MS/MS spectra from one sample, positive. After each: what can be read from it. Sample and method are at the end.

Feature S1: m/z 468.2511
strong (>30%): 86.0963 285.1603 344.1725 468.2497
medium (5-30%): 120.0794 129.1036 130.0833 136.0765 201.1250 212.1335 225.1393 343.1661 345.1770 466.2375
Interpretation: Low-mass fragments fit 136.0765 C8H10NO+, 129.1036 C6H13N2O+, 86.0963 C5H12N+. Often a marker: 136.0765 (tyrosine immonium), 86.0963 (leucine or isoleucine immonium); isomers are possible. Elutes at 218 s.

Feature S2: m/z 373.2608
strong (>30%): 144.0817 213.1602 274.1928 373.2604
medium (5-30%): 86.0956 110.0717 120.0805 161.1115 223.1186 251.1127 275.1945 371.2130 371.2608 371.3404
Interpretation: Likely formula C21H32N4O2 ([M+H]+, ion C21H33N4O2+). Likely class: Carboxylic acids and derivatives. A better scan would help confirm this. Elutes at 221 s.
Fragment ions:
m/z 373.2604 C21H33N4O2+ (precursor)
m/z 274.1928 C16H24N3O+
m/z 223.1186 C10H15N4O2+
m/z 213.1602 C11H21N2O2+
m/z 144.0817 C10H10N+
m/z 120.0805 C8H10N+
m/z 110.0717 C5H8N3+
m/z 86.0956 C5H12N+

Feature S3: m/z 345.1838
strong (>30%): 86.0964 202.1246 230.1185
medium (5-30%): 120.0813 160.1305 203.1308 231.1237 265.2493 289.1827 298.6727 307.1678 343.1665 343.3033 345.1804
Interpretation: Likely formula C19H24N2O4 ([M+H]+, ion C19H25N2O4+). A better scan would help confirm this. Elutes at 231 s.
Fragment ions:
m/z 345.1804 C19H25N2O4+ (precursor)
m/z 307.1678 C16H23N2O4+
m/z 230.1185 C14H16NO2+
m/z 202.1246 C13H16NO+
m/z 120.0813 C8H10N+
m/z 86.0964 C5H12N+

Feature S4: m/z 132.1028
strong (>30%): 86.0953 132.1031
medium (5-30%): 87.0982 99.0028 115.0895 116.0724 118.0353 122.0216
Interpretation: Ion formula C6H14NO2+; adduct and structure open. A better scan would help confirm this. Elutes at 241 s.

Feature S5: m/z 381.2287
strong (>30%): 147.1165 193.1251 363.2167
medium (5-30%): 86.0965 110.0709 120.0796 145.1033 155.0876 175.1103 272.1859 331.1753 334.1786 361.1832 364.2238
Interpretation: Losses from the precursor: H2O to 363.2167. Low-mass fragments fit 86.0965 C5H12N+. Often a marker: 86.0965 (leucine or isoleucine immonium); isomers are possible. Elutes at 231 s.

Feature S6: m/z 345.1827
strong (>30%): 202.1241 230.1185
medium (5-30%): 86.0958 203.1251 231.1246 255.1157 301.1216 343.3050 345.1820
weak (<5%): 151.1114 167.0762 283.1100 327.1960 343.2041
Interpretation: Tentative composition C19H25N2O4+. Elutes at 233 s.
Chance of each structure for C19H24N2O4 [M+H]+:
CC(C)C(NC(=O)C=Cc1ccccc1)C(=O)N1CCCC1C(=O)O 16%
O=C(O)C1CCCN1C(=O)C1CCCN1C(=O)CCc1ccccc1 (in silico) 7%
something else 77%
Fragment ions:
m/z 345.1820 C19H25N2O4+ (precursor)
m/z 230.1185 C14H16NO2+
m/z 202.1241 C13H16NO+
m/z 86.0958 C5H12N+

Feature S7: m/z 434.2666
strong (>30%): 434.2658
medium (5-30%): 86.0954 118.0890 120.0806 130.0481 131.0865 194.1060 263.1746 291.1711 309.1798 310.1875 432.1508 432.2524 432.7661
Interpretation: Low-mass fragments fit 131.0865 C10H11+, 120.0806 C8H10N+. Often a marker: 120.0806 (phenylalanine immonium); isomers are possible. Elutes at 233 s.

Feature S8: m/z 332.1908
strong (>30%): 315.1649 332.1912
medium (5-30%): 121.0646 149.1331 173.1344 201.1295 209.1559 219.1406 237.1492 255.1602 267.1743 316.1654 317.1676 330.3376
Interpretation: Tentative composition C16H30NO4S+. A better scan would help confirm this. Elutes at 240 s.
Fragment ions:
m/z 332.1912 C16H30NO4S+ (precursor)
m/z 315.1649 C16H27O4S+
m/z 255.1602 C14H23O4+
m/z 237.1492 C14H21O3+
m/z 219.1406 C11H23O2S+
m/z 149.1331 C11H17+
m/z 121.0646 C8H9O+

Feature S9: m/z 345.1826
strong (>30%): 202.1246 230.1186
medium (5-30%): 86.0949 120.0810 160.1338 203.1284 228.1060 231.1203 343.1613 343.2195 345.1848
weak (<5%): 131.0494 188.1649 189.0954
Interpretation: Likely formula C19H24N2O4 ([M+H]+, ion C19H25N2O4+). Elutes at 232 s.
Chance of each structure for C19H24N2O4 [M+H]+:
CC(C)C(NC(=O)C=Cc1ccccc1)C(=O)N1CCCC1C(=O)O 16%
O=C(O)C1CCCN1C(=O)C1CCCN1C(=O)CCc1ccccc1 (in silico) 7%
something else 77%
Fragment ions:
m/z 345.1848 C19H25N2O4+ (precursor)
m/z 230.1186 C14H16NO2+
m/z 202.1246 C13H16NO+
m/z 160.1338 C8H18NO2+
m/z 131.0494 C9H7O+
m/z 120.0810 C8H10N+

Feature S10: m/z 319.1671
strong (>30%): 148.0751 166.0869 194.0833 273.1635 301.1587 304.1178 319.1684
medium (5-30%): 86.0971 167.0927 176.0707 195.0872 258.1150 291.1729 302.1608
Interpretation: Ion formula C17H23N2O4+; adduct and structure open. A better scan would help confirm this. Elutes at 218 s.

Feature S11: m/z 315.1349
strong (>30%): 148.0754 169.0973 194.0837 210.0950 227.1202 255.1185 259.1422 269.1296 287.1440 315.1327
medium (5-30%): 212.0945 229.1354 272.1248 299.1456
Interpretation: Likely formula C17H18N2O4 ([M+H]+, ion C17H19N2O4+). Elutes at 225 s.

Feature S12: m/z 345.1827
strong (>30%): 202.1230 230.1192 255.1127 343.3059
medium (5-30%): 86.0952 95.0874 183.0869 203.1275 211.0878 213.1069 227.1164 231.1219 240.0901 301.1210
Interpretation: Tentative composition C19H25N2O4+. Elutes at 235 s.
Fragment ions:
m/z 301.1210 C16H17N2O4+
m/z 255.1127 C15H15N2O2+
m/z 230.1192 C14H16NO2+
m/z 227.1164 C11H17NO4+•
m/z 211.0878 C13H11N2O+
m/z 202.1230 C13H16NO+

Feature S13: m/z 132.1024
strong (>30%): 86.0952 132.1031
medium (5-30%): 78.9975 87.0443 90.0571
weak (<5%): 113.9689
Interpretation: Tentative composition C6H14NO2+. A better scan would help confirm this. Elutes at 240 s.

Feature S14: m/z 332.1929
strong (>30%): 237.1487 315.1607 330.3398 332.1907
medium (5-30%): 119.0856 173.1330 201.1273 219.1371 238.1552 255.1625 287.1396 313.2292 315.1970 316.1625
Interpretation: Low-mass fragments fit 173.1330 C13H17+, 119.0856 C9H11+. Elutes at 239 s.

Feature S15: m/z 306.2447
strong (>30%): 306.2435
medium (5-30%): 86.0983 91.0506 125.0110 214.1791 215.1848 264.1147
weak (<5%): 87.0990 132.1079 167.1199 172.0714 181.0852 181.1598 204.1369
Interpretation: Tentative composition C19H32NO2+. Elutes at 236 s.

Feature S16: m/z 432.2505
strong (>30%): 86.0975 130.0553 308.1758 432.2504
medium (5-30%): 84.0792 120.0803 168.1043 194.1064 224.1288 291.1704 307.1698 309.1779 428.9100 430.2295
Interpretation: Low-mass fragments fit 86.0975 C5H12N+. Often a marker: 86.0975 (leucine or isoleucine immonium); isomers are possible. Elutes at 231 s.

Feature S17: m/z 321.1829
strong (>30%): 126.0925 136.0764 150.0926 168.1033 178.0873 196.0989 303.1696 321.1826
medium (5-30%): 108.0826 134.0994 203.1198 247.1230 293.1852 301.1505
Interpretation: Likely formula C17H24N2O4 ([M+H]+, ion C17H25N2O4+). A better scan would help confirm this. Elutes at 230 s.
Fragment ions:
m/z 321.1826 C17H25N2O4+ (precursor)
m/z 303.1696 C17H23N2O3+
m/z 293.1852 C16H25N2O3+
m/z 203.1198 C12H15N2O+
m/z 178.0873 C10H12NO2+
m/z 168.1033 C9H14NO2+
m/z 150.0926 C9H12NO+
m/z 136.0764 C8H10NO+
m/z 126.0925 C7H12NO+

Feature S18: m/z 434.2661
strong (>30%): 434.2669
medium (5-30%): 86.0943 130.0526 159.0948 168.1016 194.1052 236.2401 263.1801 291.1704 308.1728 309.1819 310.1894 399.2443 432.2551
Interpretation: Tentative composition C23H36N3O5+. Elutes at 232 s.
Fragment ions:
m/z 434.2669 C23H36N3O5+ (precursor)
m/z 310.1894 C16H26N2O4+•
m/z 309.1819 C16H25N2O4+
m/z 308.1728 C16H24N2O4+•
m/z 291.1704 C16H23N2O3+
m/z 263.1801 C20H23+
m/z 194.1052 C10H14N2O2+•
m/z 168.1016 C9H14NO2+
m/z 130.0526 C8H6N2+•

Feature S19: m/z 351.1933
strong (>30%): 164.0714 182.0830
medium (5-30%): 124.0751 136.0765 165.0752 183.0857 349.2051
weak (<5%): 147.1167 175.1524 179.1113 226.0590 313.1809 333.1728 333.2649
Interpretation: Likely formula C18H26N2O5 ([M+H]+, ion C18H27N2O5+). A better scan would help confirm this. Elutes at 229 s.
Fragment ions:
m/z 182.0830 C12H10N2+•
m/z 164.0714 C9H10NO2+
m/z 136.0765 C8H10NO+
m/z 124.0751 C7H10NO+

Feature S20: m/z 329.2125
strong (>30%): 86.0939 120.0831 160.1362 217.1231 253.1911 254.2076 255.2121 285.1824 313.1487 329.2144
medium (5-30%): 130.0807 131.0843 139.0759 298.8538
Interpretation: Tentative composition C21H29O3+. Some main peaks are unassigned, so the spectrum may be mixed. Elutes at 221 s.

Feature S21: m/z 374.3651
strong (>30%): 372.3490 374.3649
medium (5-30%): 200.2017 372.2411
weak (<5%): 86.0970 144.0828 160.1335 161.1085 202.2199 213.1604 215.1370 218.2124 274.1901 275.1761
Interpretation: Tentative composition C22H48NO3+. A better scan would help confirm this. Elutes at 223 s.

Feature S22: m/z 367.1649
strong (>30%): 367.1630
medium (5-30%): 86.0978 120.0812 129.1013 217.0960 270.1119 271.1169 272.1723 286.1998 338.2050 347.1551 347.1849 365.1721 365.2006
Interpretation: Tentative composition C19H24N2NaO4+. A better scan would help confirm this. Elutes at 233 s.

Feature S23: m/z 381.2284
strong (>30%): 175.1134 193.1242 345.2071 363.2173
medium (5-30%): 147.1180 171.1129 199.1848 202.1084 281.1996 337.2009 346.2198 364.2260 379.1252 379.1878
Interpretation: Ion formula C21H33O6+; adduct and structure open. A better scan would help confirm this. Elutes at 228 s.
Fragment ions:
m/z 364.2260 C21H32O5+•
m/z 363.2173 C21H31O5+
m/z 345.2071 C21H29O4+
m/z 337.2009 C19H29O5+
m/z 193.1242 C12H17O2+
m/z 175.1134 C12H15O+
m/z 147.1180 C11H15+

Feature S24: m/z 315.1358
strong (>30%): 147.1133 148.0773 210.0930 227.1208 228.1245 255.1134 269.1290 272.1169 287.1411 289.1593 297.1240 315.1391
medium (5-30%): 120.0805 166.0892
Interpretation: Losses from the precursor: H2O to 297.1240, CO to 287.1411, CH2O2 to 269.1290, C2H4O2 to 255.1134. Low-mass fragments fit 120.0805 C8H10N+. Often a marker: 120.0805 (phenylalanine immonium); isomers are possible. Elutes at 226 s.

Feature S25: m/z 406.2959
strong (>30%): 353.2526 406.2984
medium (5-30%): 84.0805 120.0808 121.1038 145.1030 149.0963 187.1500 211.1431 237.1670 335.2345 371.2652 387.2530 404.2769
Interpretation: Ion formula C24H40NO4+; adduct and structure open. Elutes at 238 s.

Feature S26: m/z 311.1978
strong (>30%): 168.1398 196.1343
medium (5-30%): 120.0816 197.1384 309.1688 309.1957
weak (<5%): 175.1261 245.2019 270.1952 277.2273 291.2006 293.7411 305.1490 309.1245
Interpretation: Likely formula C16H26N2O4 ([M+H]+, ion C16H27N2O4+). Likely class: Carboxylic acids and derivatives. Elutes at 216 s.
Chance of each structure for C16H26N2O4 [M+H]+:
CC(C)(C)CC(=O)N1CCCC1C(=O)N1CCC(C(=O)O)C1 13%
CCCCCC(=O)N1CCCC1C(=O)N1CCCC1C(=O)O (in silico) 6%
something else 81%
Fragment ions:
m/z 196.1343 C11H18NO2+
m/z 168.1398 C10H18NO+
m/z 120.0816 C8H10N+

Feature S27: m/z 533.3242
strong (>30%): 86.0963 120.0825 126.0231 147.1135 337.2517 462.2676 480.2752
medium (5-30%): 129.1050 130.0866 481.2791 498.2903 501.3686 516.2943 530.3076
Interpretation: [M+NH4]+ of C26H45NO7S; a weak lead is Taurocholic acid, CC(CCC(=O)NCCS(=O)(=O)O)C1CCC2C3C(O)CC4CC(O)CCC4(C)C3CC(O)C12C or something close to it. Likely class: Steroids and steroid derivatives. Elutes at 236 s.
Fragment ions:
m/z 498.2903 C26H44NO6S+
m/z 480.2752 C26H42NO5S+
m/z 462.2676 C26H40NO4S+
m/z 147.1135 C6H15N2O2+
m/z 130.0866 C6H12NO2+
m/z 126.0231 C2H8NO3S+
m/z 86.0963 C5H12N+

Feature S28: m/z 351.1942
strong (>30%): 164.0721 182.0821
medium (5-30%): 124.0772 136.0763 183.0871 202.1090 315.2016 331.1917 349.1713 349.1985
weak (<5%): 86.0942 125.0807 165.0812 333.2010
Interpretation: Likely formula C18H26N2O5 ([M+H]+, ion C18H27N2O5+). A better scan would help confirm this. Elutes at 228 s.
Fragment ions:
m/z 202.1090 C9H16NO4+
m/z 182.0821 C9H12NO3+
m/z 164.0721 C9H10NO2+
m/z 136.0763 C8H10NO+

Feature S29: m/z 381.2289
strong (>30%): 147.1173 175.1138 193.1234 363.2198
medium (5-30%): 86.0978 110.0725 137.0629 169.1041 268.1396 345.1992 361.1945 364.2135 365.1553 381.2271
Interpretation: Losses from the precursor: H2O to 363.2198. Low-mass fragments fit 147.1173 C11H15+, 86.0978 C5H12N+. Elutes at 230 s.

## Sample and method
Species: Mus musculus
Acquired on: maXis
Strain: C57Bl/6
Treatment: high-fat diet
Method: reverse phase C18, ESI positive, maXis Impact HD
Material: feces
Antibiotics: none
Health: NASH, obesity, CD8KO
Extract: ethanol-water (9:1)
Time: 6 months
Genotype: Cd8a knockout
Project: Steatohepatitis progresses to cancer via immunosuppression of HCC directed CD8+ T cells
